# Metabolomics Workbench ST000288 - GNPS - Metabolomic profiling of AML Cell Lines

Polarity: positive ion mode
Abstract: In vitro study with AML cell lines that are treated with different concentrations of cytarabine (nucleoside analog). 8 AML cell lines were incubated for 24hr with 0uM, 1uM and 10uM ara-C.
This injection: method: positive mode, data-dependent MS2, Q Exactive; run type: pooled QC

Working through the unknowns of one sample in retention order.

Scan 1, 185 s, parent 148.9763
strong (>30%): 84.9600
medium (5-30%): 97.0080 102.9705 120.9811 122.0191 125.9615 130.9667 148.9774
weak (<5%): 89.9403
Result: Reads as inorganic or metal-containing ion.

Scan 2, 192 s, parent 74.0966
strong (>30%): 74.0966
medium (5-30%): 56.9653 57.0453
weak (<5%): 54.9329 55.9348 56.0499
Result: Ion formula probably C4H12N+.

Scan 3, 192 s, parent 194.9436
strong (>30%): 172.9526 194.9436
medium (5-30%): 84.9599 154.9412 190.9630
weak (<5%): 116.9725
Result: Reads as inorganic or metal-containing ion.

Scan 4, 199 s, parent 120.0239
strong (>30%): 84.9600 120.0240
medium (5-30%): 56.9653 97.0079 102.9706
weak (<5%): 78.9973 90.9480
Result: Reads as inorganic or metal-containing ion.

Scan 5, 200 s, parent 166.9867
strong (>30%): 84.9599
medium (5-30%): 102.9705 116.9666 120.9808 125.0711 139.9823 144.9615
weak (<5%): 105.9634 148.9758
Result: Reads as inorganic or metal-containing ion.

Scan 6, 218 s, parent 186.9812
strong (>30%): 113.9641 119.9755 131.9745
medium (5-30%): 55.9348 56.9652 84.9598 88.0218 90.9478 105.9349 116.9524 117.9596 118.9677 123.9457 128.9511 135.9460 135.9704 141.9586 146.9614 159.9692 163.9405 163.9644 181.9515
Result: Reads as inorganic or metal-containing ion.

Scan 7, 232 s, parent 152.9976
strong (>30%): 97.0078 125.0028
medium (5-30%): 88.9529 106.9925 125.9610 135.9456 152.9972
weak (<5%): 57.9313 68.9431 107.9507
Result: Precursor loses CO to 125.0028, CH2O2 to 106.9925.

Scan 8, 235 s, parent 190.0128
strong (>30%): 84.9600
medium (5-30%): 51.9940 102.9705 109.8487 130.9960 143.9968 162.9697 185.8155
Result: Reads as inorganic or metal-containing ion.
